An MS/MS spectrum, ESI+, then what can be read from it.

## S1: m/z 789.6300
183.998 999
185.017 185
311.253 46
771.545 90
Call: Tentative composition C44H87NO8P+. What was isolated is the M+1 isotope of that ion. tR 69.7 min.

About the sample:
Sample origin: Mus musculus
Instrument: LTQ Orbitrap Velos
Study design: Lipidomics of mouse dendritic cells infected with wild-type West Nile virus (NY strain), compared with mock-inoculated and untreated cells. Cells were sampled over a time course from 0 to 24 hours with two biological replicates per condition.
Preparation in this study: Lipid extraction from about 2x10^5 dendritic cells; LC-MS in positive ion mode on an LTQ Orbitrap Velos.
Material: dendritic cells
Treatment: mock inoculum
Time: 12 h
Method: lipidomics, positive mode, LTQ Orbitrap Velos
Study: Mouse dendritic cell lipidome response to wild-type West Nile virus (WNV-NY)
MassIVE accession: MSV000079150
